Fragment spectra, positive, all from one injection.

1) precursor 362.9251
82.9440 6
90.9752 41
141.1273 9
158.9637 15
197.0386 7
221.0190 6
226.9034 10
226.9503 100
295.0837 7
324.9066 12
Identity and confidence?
Likely inorganic or metal-containing ion. Retention time: 13.9 min.

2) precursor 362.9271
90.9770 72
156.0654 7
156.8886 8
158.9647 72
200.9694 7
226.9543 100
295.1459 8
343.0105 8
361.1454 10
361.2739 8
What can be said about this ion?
Likely inorganic or metal-containing ion. Retention time: 13.9 min.

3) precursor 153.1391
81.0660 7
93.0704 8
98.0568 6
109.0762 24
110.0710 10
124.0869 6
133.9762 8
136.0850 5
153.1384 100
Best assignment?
Ion formula probably C9H17N2+. Retention time: 13.9 min.

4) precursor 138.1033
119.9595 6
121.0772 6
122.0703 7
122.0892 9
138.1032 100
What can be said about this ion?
Ion formula probably C7H12N3+. A better scan would help confirm this. Retention time: 13.9 min.

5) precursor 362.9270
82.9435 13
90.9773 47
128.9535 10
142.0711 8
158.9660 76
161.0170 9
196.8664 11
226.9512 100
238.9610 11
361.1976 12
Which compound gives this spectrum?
Likely inorganic or metal-containing ion. Retention time: 13.9 min.

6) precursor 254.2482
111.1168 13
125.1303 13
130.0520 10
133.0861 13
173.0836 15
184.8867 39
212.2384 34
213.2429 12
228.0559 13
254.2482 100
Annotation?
Ion formula probably C16H32NO+. Retention time: 13.9 min.

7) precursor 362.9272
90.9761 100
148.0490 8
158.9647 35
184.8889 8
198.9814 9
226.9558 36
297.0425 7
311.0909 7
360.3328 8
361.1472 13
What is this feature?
Likely inorganic or metal-containing ion. Retention time: 14.0 min.

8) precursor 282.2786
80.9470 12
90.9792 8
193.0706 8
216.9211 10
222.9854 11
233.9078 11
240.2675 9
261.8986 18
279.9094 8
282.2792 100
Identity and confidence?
Ion formula probably C18H36NO+. Retention time: 14.0 min.

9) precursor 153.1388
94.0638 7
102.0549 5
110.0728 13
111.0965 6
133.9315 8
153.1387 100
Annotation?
Ion formula probably C9H17N2+. Retention time: 14.0 min.

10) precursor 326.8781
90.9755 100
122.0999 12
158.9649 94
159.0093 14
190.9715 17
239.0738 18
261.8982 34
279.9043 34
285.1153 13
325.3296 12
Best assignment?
Probably not a sample metabolite as such: salt cluster ion, C2H6O6Cl2Na4K+. A better scan would help confirm this. Retention time: 14.0 min.

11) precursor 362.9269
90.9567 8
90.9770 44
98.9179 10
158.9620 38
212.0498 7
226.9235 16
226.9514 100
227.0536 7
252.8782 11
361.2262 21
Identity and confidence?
Likely inorganic or metal-containing ion. Retention time: 14.0 min.

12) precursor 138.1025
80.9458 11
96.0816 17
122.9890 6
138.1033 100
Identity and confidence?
Likely formula C7H11N3 ([M+H]+, ion C7H12N3+). Retention time: 14.0 min.

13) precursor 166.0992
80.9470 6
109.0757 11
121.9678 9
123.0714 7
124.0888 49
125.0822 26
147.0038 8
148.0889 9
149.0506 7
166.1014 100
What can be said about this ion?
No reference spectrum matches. Formula: undetermined. Mass differences fit H2O to 148.0889, C2H2O to 124.0888. Retention time: 14.0 min.

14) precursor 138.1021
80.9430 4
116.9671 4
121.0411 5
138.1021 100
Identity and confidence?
Ion formula probably C7H12N3+. Retention time: 14.0 min.

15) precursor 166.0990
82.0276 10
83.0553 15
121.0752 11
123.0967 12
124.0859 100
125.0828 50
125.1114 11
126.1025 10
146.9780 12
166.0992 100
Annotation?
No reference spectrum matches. Tentative formulas, best first: C8H12N3O+ 0.11. Retention time: 14.0 min.

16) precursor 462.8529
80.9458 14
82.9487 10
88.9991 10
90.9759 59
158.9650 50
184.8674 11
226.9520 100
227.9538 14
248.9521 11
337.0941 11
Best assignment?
Likely inorganic or metal-containing ion. A better scan would help confirm this. Retention time: 14.0 min.

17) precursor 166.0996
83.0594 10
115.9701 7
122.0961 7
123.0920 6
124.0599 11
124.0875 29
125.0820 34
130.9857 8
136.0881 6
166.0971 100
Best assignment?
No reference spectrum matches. Formula: undetermined. Mass differences fit CH2O to 136.0881. By mass alone: 123.0920 C7H11N2+. Retention time: 14.1 min.

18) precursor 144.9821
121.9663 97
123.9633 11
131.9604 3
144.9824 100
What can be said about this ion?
Likely inorganic or metal-containing ion. Retention time: 14.1 min.

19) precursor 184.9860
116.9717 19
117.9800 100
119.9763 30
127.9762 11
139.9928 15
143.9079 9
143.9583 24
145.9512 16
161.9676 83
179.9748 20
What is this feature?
Likely inorganic or metal-containing ion. Retention time: 14.1 min.

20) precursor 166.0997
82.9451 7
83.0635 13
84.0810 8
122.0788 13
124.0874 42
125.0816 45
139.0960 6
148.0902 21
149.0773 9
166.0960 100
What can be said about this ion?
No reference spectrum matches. Formula: undetermined. Mass differences fit H2O to 148.0902. Retention time: 14.1 min.

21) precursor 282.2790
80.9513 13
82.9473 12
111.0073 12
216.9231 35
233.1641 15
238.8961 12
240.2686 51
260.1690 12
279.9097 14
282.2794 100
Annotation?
Ion formula probably C18H36NO+. Retention time: 14.1 min.

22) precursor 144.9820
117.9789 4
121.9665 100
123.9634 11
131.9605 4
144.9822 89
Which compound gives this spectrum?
Likely inorganic or metal-containing ion. Retention time: 14.1 min.

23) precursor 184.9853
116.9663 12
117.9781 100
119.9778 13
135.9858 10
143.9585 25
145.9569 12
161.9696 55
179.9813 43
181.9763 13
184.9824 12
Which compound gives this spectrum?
Likely inorganic or metal-containing ion. Retention time: 14.1 min.

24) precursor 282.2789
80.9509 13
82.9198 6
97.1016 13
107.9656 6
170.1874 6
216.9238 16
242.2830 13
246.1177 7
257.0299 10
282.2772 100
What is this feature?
Ion formula probably C18H36NO+. A better scan would help confirm this. Retention time: 14.1 min.

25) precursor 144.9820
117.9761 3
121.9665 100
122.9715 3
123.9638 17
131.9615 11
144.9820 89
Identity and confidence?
Likely inorganic or metal-containing ion. Retention time: 14.1 min.

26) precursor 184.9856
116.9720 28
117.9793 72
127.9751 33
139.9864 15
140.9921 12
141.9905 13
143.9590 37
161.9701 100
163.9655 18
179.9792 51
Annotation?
Likely inorganic or metal-containing ion. Retention time: 14.1 min.

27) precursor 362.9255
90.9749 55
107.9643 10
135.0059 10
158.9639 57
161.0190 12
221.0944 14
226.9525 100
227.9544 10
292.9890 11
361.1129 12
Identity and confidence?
Likely inorganic or metal-containing ion. Retention time: 14.1 min.

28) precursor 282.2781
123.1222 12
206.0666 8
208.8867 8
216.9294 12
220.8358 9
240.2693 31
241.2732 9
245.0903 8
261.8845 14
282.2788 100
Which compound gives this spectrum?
Ion formula probably C18H36NO+. A better scan would help confirm this. Retention time: 14.2 min.

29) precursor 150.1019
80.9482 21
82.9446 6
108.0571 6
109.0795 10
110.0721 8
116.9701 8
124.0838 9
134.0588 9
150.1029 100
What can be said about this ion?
Ion formula probably C8H12N3+. A better scan would help confirm this. Retention time: 14.2 min.

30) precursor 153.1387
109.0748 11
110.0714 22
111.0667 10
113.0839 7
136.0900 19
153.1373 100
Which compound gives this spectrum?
Ion formula probably C9H17N2+. A better scan would help confirm this. Retention time: 14.2 min.

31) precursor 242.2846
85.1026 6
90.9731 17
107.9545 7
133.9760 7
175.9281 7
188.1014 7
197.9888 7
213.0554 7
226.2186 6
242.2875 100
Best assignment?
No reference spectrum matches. Formula: undetermined. By mass alone: 85.1026 C6H13+. Retention time: 14.3 min.

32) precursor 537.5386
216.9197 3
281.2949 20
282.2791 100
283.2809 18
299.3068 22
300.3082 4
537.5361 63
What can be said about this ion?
[M+H]+ of C34H68N2O2; a weak lead is N-[2-(hexadecanoylamino)ethyl]hexadecanamide, CCCCCCCCCCCCCCCC(=O)NCCNC(=O)CCCCCCCCCCCCCCC or something close to it. A better scan would help confirm this. Retention time: 14.3 min.
Assigned peaks: 537.5361 C34H69N2O2+ precursor; 299.3068 C18H39N2O+; 282.2791 C18H36NO+; 281.2949 C18H37N2+
Ranked candidates for C34H68N2O2 [M+H]+: N-[2-(hexadecanoylamino)ethyl]hexadecanamide, CCCCCCCCCCCCCCCC(=O)NCCNC(=O)CCCCCCCCCCCCCCC (0.57); not listed (0.43)

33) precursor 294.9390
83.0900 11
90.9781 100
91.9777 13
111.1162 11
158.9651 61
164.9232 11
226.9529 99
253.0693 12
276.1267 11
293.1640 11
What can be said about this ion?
Likely inorganic or metal-containing ion. Retention time: 14.3 min.

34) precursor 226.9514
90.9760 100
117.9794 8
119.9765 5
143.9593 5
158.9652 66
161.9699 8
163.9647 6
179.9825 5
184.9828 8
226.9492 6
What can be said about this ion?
Likely inorganic or metal-containing ion. Retention time: 14.3 min.

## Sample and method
Species: Citrus sinensis
Acquired on: maXis 4G
Preparation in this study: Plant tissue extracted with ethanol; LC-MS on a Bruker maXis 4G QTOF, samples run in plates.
This injection: material: Leaf; genotype: rootstock: Swingle; hlb disease rating: 1; health: Survivor; strain: Hamlin
Dataset: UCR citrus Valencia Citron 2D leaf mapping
